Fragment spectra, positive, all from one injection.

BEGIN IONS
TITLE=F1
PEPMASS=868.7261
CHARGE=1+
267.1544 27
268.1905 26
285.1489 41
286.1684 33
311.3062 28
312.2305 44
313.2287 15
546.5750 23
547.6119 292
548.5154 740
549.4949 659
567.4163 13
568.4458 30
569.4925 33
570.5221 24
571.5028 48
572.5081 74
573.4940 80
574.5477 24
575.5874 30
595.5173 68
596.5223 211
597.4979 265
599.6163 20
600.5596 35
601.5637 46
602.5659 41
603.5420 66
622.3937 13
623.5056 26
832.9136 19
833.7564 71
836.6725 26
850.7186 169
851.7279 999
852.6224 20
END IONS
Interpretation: Mass differences fit H2O to 850.7186. Tentative composition C55H96NO6+. What was isolated is the M+2 isotope of that ion. tR 1585 s.

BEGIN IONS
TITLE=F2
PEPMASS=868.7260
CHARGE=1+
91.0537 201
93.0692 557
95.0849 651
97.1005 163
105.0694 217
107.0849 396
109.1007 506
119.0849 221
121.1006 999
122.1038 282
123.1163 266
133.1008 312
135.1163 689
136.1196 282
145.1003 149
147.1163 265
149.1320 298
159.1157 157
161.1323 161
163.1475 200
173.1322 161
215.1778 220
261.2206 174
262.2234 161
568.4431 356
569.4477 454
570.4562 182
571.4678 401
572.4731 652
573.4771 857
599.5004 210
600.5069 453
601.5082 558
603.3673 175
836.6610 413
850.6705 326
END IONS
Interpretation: Tentative composition C55H96NO6+. tR 1575 s.

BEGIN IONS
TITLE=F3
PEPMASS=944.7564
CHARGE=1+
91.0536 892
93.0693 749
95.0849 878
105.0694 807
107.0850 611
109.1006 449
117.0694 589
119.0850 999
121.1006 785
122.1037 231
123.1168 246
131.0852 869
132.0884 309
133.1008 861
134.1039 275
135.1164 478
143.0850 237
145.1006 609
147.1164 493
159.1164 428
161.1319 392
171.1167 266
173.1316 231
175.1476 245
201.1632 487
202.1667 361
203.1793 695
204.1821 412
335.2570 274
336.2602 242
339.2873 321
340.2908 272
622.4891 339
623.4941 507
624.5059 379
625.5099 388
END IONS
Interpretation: Tentative composition C61H100NO6+. tR 1585 s.

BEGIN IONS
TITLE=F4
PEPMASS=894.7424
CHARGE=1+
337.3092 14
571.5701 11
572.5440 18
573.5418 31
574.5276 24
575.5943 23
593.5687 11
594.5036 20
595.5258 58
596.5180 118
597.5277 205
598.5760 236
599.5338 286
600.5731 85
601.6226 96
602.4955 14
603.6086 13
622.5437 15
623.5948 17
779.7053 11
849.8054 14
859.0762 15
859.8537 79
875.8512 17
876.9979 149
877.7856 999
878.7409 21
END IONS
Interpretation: Tentative composition C57H98NO6+. What was isolated is the M+2 isotope of that ion. tR 1583 s.

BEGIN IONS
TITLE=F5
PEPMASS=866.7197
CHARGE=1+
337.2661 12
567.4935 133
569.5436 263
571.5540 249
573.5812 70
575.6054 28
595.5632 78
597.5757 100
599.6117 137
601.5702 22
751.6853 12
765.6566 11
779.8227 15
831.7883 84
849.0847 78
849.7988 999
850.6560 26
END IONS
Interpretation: Main product ions: 599.6117 C42H79O+, 595.5632 C38H75O4+. Tentative composition C55H96NO6+. Some main peaks are unassigned, so the spectrum may be mixed. tR 1571 s.

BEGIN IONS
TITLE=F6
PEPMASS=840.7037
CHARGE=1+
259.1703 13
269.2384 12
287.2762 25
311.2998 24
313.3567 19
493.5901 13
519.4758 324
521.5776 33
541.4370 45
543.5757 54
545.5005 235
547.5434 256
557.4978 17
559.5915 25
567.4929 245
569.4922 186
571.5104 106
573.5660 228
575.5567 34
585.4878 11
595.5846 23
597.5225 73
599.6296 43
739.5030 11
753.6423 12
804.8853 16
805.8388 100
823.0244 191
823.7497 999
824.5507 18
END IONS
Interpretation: Fragment formulas: 597.5225 C40H69O3+, 569.4922 C38H65O3+, 547.5434 C37H71O2+, 519.4758 C34H63O3+. Tentative composition C53H94NO6+. tR 1575 s.

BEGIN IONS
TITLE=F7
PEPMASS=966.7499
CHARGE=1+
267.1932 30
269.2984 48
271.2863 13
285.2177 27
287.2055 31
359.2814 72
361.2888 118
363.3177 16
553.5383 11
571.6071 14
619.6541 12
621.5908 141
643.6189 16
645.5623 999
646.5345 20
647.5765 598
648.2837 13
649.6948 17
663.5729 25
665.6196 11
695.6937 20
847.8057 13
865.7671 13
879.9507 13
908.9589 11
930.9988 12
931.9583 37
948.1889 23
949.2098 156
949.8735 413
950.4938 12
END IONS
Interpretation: Tentative composition C63H100NO6+. tR 1572 s.

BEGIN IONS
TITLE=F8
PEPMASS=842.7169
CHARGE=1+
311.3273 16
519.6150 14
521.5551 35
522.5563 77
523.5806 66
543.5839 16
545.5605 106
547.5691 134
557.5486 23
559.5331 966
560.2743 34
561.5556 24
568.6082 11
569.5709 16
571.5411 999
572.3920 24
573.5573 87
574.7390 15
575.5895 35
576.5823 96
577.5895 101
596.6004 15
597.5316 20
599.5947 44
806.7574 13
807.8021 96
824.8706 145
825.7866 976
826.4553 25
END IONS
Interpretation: Tentative composition C53H96NO6+. A better scan would help confirm this. tR 1587 s.

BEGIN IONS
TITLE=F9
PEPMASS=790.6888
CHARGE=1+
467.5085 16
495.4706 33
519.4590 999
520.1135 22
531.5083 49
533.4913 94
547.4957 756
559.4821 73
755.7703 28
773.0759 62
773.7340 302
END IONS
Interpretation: Main product ions: 533.4913 C35H65O3+, 519.4590 C30H63O6+. Tentative composition C49H92NO6+. tR 1574 s.

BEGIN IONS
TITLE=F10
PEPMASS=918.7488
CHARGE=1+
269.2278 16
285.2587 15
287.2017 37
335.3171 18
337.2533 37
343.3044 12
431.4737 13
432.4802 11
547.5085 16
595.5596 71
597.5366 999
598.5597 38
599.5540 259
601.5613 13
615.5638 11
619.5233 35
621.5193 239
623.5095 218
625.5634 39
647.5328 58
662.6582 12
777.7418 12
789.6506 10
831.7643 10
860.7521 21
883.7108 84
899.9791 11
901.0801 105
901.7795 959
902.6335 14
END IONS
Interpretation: Assigned ions: 599.5540 C44H71+, 597.5366 C44H69+. Tentative composition C59H100NO6+. Likely class: Glycerolipids. tR 1589 s.

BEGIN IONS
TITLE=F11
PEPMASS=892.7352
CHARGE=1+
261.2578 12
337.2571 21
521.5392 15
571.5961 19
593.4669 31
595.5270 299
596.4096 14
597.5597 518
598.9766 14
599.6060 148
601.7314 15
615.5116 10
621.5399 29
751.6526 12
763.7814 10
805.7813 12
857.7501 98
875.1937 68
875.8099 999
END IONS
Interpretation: Assigned ions: 597.5597 C41H73O2+, 595.5270 C37H71O5+. Tentative composition C57H98NO6+. Some main peaks are unassigned, so the spectrum may be mixed. tR 1581 s.

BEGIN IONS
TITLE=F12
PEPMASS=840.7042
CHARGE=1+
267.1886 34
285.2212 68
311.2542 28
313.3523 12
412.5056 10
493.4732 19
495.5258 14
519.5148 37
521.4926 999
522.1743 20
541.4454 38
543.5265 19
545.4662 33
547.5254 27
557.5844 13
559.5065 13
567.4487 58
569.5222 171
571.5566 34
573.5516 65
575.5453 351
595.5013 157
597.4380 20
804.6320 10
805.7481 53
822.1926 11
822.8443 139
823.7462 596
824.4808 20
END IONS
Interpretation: Fragments: 521.4926 C34H65O3+, 285.2212 C20H29O+. Tentative composition C53H94NO6+. tR 1585 s.

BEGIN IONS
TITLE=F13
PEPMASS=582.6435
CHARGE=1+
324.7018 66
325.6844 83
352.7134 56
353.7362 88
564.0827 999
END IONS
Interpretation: Reads as inorganic or metal-containing ion. A better scan would help confirm this. tR 1587 s.

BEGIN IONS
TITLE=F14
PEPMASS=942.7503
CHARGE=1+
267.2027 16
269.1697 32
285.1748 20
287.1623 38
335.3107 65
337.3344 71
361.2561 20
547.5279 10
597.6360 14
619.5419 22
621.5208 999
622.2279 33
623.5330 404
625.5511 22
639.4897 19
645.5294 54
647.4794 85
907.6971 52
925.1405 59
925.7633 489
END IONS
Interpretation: Tentative composition C61H100NO6+. tR 1581 s.

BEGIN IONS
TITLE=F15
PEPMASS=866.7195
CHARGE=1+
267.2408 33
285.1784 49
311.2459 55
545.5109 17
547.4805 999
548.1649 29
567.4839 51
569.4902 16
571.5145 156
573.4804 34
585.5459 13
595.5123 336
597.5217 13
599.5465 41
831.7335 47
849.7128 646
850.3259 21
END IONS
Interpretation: Tentative composition C55H96NO6+. tR 1581 s.

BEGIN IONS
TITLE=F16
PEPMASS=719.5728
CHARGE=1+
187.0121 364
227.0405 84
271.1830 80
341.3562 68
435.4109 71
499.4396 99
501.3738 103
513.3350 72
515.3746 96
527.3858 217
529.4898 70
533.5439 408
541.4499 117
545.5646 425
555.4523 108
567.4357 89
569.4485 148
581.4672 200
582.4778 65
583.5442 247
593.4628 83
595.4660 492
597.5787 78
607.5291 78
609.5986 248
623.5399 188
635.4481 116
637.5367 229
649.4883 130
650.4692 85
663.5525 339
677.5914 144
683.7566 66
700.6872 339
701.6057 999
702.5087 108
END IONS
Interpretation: The ion is C51H75O2+. A better scan would help confirm this. tR 1583 s.

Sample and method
Source given for the study: soil microbial community
Acquired on: LTQ Orbitrap Velos Pro
Preparation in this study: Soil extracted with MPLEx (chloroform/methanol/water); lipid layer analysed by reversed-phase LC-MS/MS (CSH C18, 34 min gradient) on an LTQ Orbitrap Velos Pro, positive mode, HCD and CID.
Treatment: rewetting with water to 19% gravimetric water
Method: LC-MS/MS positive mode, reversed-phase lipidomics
Material: arid grassland soil
Time: 10 min after wet-up
Study: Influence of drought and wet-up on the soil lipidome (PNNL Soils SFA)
Tags: soil lipidomics, drought, wet-up
